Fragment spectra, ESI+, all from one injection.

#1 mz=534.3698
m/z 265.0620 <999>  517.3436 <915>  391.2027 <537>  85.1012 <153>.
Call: By mass alone: 85.1012 C6H13+. Formula: undetermined. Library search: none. RT 12.9 min.

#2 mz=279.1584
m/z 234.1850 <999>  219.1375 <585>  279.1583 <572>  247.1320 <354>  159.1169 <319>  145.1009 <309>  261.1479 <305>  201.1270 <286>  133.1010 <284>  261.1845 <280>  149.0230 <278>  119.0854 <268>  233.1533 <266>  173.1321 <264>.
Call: By mass alone: 173.1321 C13H17+, 159.1169 C12H15+, 119.0854 C9H11+. Formula: undetermined. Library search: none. RT 9.3 min.

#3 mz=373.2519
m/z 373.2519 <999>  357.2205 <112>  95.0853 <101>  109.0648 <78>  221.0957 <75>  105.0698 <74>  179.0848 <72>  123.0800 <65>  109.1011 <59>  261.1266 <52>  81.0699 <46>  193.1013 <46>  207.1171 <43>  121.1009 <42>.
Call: By mass alone: 123.0800 C8H11O+, 109.1011 C8H13+, 109.0648 C7H9O+, 105.0698 C8H9+, 95.0853 C7H11+, 81.0699 C6H9+. Formula: undetermined. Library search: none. RT 11.7 min.

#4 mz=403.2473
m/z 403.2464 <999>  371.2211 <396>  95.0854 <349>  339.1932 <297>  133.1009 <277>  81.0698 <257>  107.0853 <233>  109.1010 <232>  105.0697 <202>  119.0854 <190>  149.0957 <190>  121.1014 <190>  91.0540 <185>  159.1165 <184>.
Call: By mass alone: 159.1165 C12H15+, 149.0957 C10H13O+, 119.0854 C9H11+, 109.1010 C8H13+, 107.0853 C8H11+, 105.0697 C8H9+, 95.0854 C7H11+, 91.0540 C7H7+, 81.0698 C6H9+. Formula: undetermined. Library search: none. RT 10.5 min.

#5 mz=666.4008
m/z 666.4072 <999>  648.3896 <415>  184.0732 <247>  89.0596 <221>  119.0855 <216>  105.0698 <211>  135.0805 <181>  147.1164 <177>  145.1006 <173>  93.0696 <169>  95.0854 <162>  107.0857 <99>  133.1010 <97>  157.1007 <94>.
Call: By mass alone: 157.1007 C12H13+, 147.1164 C11H15+, 119.0855 C9H11+, 107.0857 C8H11+, 105.0698 C8H9+, 95.0854 C7H11+, 93.0696 C7H9+, 89.0596 C4H9O2+. Formula: undetermined. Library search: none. RT 9.8 min.

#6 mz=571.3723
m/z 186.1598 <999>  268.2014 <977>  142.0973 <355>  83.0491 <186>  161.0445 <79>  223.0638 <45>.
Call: By mass alone: 161.0445 C6H9O5+, 142.0973 C6H12N3O+, 83.0491 C5H7O+. Formula: undetermined. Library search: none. RT 7.9 min.

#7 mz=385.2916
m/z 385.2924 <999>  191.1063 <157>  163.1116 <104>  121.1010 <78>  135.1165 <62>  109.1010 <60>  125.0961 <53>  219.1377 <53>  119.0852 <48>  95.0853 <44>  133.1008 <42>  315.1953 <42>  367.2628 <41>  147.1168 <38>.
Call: By mass alone: 163.1116 C11H15O+, 147.1168 C11H15+, 135.1165 C10H15+, 125.0961 C8H13O+, 119.0852 C9H11+, 109.1010 C8H13+, 95.0853 C7H11+. Formula: undetermined. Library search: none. RT 10.9 min.

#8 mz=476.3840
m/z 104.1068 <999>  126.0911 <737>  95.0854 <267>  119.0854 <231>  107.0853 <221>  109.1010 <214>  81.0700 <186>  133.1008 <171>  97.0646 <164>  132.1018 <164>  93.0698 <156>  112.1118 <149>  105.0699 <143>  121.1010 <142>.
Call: By mass alone: 132.1018 C6H14NO2+, 126.0911 C7H12NO+, 119.0854 C9H11+, 112.1118 C7H14N+, 109.1010 C8H13+, 107.0853 C8H11+, 105.0699 C8H9+, 104.1068 C5H14NO+, 97.0646 C6H9O+, 95.0854 C7H11+, 93.0698 C7H9+, 81.0700 C6H9+. Formula: undetermined. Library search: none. RT 10.2 min.

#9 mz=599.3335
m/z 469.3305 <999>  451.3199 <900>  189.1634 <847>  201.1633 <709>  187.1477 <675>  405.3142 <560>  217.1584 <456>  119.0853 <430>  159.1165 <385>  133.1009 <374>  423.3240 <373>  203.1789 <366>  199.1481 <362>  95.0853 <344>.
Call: By mass alone: 159.1165 C12H15+, 119.0853 C9H11+, 95.0853 C7H11+. Formula: undetermined. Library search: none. RT 8.1 min.

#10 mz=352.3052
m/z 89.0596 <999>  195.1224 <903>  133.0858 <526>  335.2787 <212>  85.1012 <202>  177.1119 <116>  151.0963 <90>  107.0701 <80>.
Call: By mass alone: 151.0963 C6H15O4+, 107.0701 C4H11O3+, 89.0596 C4H9O2+, 85.1012 C6H13+. Formula: undetermined. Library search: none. RT 10.3 min.

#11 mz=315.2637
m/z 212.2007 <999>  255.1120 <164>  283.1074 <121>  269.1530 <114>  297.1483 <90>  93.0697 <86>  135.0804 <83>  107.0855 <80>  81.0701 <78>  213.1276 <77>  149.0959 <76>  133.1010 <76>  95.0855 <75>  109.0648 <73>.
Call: By mass alone: 109.0648 C7H9O+, 107.0855 C8H11+, 95.0855 C7H11+, 93.0697 C7H9+, 81.0701 C6H9+. Formula: undetermined. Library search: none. RT 7.1 min.

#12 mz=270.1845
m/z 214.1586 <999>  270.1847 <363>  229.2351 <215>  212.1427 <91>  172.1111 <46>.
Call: Formula: undetermined. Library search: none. RT 10.7 min.

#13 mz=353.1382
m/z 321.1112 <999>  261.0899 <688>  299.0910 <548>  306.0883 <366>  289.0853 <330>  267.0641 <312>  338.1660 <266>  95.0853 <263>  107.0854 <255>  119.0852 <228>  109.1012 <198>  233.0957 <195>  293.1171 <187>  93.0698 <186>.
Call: By mass alone: 119.0852 C9H11+, 109.1012 C8H13+, 107.0854 C8H11+, 95.0853 C7H11+, 93.0698 C7H9+. Formula: undetermined. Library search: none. RT 9.6 min.

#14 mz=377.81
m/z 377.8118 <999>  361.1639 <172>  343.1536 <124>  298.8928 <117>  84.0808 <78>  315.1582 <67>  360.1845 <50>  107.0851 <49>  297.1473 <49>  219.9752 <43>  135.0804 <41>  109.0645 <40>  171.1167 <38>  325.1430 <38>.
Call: By mass alone: 171.1167 C13H15+, 109.0645 C7H9O+, 107.0851 C8H11+, 84.0808 C5H10N+. Formula: undetermined. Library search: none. RT 7.1 min.

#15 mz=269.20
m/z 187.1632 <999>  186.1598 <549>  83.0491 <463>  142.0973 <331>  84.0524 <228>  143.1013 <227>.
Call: Formula: undetermined. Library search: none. RT 7.9 min.

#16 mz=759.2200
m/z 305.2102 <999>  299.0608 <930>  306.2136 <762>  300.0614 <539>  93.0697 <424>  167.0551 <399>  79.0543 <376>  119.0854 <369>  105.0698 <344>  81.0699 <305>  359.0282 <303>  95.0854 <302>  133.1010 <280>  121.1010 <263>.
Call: By mass alone: 119.0854 C9H11+, 105.0698 C8H9+, 95.0854 C7H11+, 93.0697 C7H9+, 81.0699 C6H9+, 79.0543 C6H7+. Formula: undetermined. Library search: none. RT 11.3 min.

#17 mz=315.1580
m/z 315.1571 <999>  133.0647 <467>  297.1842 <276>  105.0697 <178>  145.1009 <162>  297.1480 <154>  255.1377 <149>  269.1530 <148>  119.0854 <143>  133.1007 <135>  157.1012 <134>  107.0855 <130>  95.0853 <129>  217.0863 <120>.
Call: By mass alone: 157.1012 C12H13+, 119.0854 C9H11+, 107.0855 C8H11+, 105.0697 C8H9+, 95.0853 C7H11+. Formula: undetermined. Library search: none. RT 8.9 min.

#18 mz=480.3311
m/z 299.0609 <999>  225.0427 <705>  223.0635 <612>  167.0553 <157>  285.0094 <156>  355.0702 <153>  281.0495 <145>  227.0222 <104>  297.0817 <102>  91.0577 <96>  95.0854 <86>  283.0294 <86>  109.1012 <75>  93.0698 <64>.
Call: By mass alone: 109.1012 C8H13+, 95.0854 C7H11+, 93.0698 C7H9+. Formula: undetermined. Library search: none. RT 10.9 min.

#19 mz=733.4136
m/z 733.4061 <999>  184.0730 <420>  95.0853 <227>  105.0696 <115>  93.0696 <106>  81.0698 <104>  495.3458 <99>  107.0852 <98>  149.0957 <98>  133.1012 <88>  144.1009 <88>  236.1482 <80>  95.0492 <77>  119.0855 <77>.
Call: By mass alone: 149.0957 C10H13O+, 119.0855 C9H11+, 107.0852 C8H11+, 105.0696 C8H9+, 95.0853 C7H11+, 95.0492 C6H7O+, 93.0696 C7H9+, 81.0698 C6H9+. Formula: undetermined. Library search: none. RT 10.5 min.

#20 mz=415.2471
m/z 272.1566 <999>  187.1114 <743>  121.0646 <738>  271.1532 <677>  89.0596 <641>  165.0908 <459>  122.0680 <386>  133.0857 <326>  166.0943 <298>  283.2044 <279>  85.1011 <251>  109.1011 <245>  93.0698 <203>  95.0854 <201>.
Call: By mass alone: 121.0646 C8H9O+, 109.1011 C8H13+, 95.0854 C7H11+, 93.0698 C7H9+, 89.0596 C4H9O2+, 85.1011 C6H13+. Formula: undetermined. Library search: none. RT 10.7 min.

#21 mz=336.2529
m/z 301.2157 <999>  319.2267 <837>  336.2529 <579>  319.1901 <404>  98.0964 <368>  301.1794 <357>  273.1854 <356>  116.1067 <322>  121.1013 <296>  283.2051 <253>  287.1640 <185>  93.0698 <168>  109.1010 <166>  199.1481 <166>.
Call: By mass alone: 116.1067 C6H14NO+, 109.1010 C8H13+, 98.0964 C6H12N+, 93.0698 C7H9+. Formula: undetermined. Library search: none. RT 9.7 min.

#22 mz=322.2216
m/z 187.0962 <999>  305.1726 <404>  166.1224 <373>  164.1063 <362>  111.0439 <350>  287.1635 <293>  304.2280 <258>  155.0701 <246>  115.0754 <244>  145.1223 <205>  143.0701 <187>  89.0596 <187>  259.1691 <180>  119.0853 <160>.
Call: By mass alone: 166.1224 C10H16NO+, 145.1223 C8H17O2+, 119.0853 C9H11+, 115.0754 C6H11O2+, 111.0439 C6H7O2+, 89.0596 C4H9O2+. Formula: undetermined. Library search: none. RT 9.3 min.

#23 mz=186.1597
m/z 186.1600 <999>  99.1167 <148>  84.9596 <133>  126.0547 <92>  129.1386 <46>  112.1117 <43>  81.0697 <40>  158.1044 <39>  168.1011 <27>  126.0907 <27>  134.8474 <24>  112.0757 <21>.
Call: By mass alone: 129.1386 C7H17N2+, 112.1117 C7H14N+, 112.0757 C6H10NO+, 99.1167 C7H15+, 81.0697 C6H9+. Formula: undetermined. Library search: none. RT 7.9 min.

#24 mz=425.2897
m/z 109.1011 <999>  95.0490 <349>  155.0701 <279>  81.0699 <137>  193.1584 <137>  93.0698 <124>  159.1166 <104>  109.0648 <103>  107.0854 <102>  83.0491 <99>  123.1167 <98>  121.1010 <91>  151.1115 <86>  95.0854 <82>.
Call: By mass alone: 159.1166 C12H15+, 155.0701 C8H11O3+, 151.1115 C10H15O+, 123.1167 C9H15+, 109.1011 C8H13+, 109.0648 C7H9O+, 107.0854 C8H11+, 95.0854 C7H11+, 95.0490 C6H7O+, 93.0698 C7H9+, 83.0491 C5H7O+, 81.0699 C6H9+. Formula: undetermined. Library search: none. RT 9.6 min.

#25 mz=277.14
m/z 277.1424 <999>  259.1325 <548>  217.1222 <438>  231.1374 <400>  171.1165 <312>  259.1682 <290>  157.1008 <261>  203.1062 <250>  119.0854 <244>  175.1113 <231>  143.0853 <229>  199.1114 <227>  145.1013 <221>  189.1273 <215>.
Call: By mass alone: 119.0854 C9H11+. Formula: undetermined. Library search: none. RT 7.5 min.

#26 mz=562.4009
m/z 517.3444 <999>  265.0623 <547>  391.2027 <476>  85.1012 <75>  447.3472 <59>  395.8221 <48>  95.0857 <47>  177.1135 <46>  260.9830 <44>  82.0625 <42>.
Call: By mass alone: 85.1012 C6H13+. Formula: undetermined. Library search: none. RT 12.9 min.

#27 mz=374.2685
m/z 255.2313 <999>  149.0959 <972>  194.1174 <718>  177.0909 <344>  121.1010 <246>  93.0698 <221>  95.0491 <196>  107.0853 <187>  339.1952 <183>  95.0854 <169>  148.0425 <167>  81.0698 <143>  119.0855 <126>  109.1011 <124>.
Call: By mass alone: 149.0959 C10H13O+, 119.0855 C9H11+, 109.1011 C8H13+, 107.0853 C8H11+, 95.0854 C7H11+, 95.0491 C6H7O+, 93.0698 C7H9+, 81.0698 C6H9+. Formula: undetermined. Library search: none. RT 10.1 min.

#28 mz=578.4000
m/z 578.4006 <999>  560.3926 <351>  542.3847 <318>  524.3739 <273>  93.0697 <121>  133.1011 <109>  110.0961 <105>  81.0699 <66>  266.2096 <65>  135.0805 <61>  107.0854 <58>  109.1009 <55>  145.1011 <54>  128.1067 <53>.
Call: By mass alone: 128.1067 C7H14NO+, 110.0961 C7H12N+, 109.1009 C8H13+, 107.0854 C8H11+, 93.0697 C7H9+, 81.0699 C6H9+. Formula: undetermined. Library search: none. RT 8.6 min.
